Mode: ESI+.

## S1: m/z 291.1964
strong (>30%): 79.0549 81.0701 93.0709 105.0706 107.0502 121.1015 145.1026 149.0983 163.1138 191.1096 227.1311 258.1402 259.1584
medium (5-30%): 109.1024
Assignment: The ion is C18H27O3+. A better scan would help confirm this. It comes off at 207 s.

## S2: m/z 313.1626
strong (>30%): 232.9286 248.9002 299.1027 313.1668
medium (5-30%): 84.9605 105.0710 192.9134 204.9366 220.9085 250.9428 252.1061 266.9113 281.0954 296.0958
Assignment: No formula scored well. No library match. It comes off at 207 s.

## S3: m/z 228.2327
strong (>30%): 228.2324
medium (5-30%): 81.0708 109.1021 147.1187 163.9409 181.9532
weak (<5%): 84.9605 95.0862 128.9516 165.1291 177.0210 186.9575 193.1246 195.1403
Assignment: Ion formula probably C14H30NO+. A better scan would help confirm this. It comes off at 208 s.

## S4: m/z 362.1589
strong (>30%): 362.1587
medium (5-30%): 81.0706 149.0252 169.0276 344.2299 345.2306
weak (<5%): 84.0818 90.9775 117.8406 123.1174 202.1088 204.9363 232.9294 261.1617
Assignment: Low-mass fragments fit 123.1174 C9H15+, 81.0706 C6H9+. No formula scored well. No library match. It comes off at 209 s.

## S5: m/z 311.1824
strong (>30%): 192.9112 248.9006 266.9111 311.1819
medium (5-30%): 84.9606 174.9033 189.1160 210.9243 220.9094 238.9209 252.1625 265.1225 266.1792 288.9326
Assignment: No formula scored well. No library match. It comes off at 209 s.

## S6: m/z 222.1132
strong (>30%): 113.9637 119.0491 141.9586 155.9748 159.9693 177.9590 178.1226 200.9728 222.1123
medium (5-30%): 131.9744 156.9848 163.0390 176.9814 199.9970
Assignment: Ion formula probably C12H16NO3+. A better scan would help confirm this. Some main peaks are unassigned, so the spectrum may be mixed. It comes off at 211 s.

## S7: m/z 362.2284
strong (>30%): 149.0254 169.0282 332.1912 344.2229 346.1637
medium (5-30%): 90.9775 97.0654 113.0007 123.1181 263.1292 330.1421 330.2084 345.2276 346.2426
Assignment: Low-mass fragments fit 97.0654 C6H9O+. No formula scored well. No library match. It comes off at 211 s.

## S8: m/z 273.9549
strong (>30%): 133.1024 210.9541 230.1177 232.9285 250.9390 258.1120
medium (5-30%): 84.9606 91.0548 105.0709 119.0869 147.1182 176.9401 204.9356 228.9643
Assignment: Likely inorganic or metal-containing ion. A better scan would help confirm this. (p = 0.78). It comes off at 212 s.

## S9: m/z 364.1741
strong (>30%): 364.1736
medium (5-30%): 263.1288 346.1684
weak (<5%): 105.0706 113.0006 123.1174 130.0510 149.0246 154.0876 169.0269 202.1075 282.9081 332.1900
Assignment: Low-mass fragments fit 123.1174 C9H15+, 105.0706 C8H9+. No formula scored well. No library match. It comes off at 213 s.

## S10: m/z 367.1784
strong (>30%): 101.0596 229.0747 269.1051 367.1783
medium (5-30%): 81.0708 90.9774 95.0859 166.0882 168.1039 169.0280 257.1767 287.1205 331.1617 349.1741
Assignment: Low-mass fragments fit 95.0859 C7H11+, 81.0708 C6H9+. No formula scored well. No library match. It comes off at 213 s.

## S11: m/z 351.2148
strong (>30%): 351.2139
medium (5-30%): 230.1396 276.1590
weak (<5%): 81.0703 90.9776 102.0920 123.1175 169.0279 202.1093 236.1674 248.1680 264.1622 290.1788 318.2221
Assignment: Low-mass fragments fit 123.1175 C9H15+, 102.0920 C5H12NO+, 81.0703 C6H9+. No formula scored well. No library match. It comes off at 214 s.

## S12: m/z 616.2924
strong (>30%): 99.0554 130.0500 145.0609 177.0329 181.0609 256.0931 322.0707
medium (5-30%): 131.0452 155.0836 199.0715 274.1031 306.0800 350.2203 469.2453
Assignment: Low-mass fragments fit 145.0609 C5H9N2O3+, 130.0500 C5H8NO3+, 99.0554 C4H7N2O+. No formula scored well. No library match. It comes off at 215 s.

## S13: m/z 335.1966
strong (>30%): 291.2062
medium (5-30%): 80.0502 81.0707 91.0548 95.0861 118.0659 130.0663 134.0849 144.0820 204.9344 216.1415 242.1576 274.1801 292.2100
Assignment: Ion formula probably C18H27N2O4+. (p = 0.68). It comes off at 215 s.
Structure candidates for C18H26N2O4 [M+H]+, most likely first: 0.21 CCOC(=O)CC(N)C1CCN(C(=O)OCc2ccccc2)CC1; 0.04 CCOC(=O)CC(N)C1CCCN(C(=O)OCc2ccccc2)C1; 0.75 something else
Assigned peaks: m/z 80.0502 C5H6N+; m/z 81.0707 C6H9+; m/z 91.0548 C7H7+; m/z 95.0861 C7H11+; m/z 118.0659 C8H8N+; m/z 274.1801 C17H24NO2+ loss of CH3NO2; m/z 291.2062 C17H27N2O2+ loss of CO2

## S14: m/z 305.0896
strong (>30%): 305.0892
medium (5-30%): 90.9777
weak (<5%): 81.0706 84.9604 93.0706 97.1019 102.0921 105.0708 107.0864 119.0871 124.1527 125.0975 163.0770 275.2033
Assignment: Ion formula probably C16H14N2NaO3+. It comes off at 215 s.

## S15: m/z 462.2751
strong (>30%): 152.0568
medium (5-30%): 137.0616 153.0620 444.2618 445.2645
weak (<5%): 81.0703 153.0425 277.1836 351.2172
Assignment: Ion formula probably C21H42NaO9+. What was isolated is the M+1 isotope of that ion. It comes off at 215 s.

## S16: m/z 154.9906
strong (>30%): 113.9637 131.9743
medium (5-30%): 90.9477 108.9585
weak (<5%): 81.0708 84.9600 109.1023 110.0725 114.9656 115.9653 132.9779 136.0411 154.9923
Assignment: Likely inorganic or metal-containing ion. (p = 0.80). It comes off at 217 s.

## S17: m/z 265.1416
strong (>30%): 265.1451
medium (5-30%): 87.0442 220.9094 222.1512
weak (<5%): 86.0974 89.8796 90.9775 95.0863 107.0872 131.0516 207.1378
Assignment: Low-mass fragments fit 95.0863 C7H11+, 87.0442 C4H7O2+, 86.0974 C5H12N+. No formula scored well. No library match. It comes off at 217 s.

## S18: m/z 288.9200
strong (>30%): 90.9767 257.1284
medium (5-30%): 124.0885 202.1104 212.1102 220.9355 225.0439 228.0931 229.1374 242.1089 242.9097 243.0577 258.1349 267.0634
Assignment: Likely inorganic or metal-containing ion. A better scan would help confirm this. (p = 0.70). It comes off at 218 s.

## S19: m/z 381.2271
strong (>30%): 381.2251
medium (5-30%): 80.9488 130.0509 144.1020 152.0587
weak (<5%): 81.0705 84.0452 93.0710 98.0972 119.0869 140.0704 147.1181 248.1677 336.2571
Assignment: Ion formula probably C21H33O6+. A better scan would help confirm this. It comes off at 218 s.

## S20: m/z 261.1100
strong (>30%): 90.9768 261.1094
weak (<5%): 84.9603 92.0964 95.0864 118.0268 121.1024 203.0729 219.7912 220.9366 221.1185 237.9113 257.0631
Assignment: Likely inorganic or metal-containing ion. (p = 0.80). It comes off at 219 s.

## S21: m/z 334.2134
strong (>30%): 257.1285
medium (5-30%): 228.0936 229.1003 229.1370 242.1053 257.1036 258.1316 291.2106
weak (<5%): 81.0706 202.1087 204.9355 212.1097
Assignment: Ion formula probably C18H28N3O3+. (p = 0.80). It comes off at 219 s.
Assigned peaks: m/z 257.1285 C15H17N2O2+ loss of C3H11NO

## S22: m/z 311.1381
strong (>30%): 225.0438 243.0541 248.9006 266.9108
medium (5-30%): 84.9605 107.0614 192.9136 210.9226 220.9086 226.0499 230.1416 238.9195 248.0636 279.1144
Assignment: Ion formula probably C16H20N2NaO3+. This ion alone may not settle the call. Some main peaks are unassigned, so the spectrum may be mixed. It comes off at 219 s.

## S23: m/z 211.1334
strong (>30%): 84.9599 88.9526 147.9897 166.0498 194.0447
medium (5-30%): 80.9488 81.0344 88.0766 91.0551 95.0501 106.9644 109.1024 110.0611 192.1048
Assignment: The ion is C12H19O3+. A better scan would help confirm this. Some main peaks are unassigned, so the spectrum may be mixed. It comes off at 219 s.

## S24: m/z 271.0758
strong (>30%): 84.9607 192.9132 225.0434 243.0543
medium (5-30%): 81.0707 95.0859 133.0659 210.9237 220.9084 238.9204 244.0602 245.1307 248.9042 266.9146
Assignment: Likely siloxane background ion. (p = 0.95). It comes off at 219 s.

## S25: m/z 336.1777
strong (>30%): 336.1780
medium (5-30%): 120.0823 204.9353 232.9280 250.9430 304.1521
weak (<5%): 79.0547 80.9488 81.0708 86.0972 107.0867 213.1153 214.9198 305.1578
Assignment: Ion formula probably C16H27NNaO5+. This ion alone may not settle the call. It comes off at 220 s.

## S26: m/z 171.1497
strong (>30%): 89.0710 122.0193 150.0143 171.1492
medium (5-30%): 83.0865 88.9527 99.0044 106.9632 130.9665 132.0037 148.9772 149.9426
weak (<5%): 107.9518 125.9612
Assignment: Ion formula probably C9H19N2O+. The call may need more than this one scan. Some main peaks are unassigned, so the spectrum may be mixed. It comes off at 221 s.

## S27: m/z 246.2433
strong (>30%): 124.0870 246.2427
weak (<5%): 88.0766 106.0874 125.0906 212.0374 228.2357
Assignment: Ion formula probably C14H32NO2+. The call may need more than this one scan. It comes off at 221 s.

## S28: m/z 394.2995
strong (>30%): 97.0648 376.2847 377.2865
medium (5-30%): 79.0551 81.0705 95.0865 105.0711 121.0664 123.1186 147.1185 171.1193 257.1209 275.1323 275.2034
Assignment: Low-mass fragments fit 81.0705 C6H9+, 79.0551 C6H7+. No formula scored well. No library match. It comes off at 222 s.

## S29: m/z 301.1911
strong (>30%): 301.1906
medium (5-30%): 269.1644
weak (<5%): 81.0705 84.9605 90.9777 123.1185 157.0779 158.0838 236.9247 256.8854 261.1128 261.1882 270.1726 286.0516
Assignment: Likely formula C18H24N2O2 ([M+H]+, ion C18H25N2O2+). A better scan would help confirm this. (p = 0.77). It comes off at 222 s.
Assigned peaks: m/z 81.0705 C6H9+; m/z 158.0838 C10H10N2+•; m/z 269.1644 C17H21N2O+ loss of CH4O; m/z 270.1726 C17H22N2O+•; m/z 301.1906 precursor

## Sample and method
Sample origin: Zea mays
MS platform: Q-Exactive
Preparation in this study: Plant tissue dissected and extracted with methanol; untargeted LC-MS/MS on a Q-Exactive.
Material: corn plant tissue
Extract: methanol
Treatment: untreated control
Dataset: Corn-Bacillus Interaction V
Accession: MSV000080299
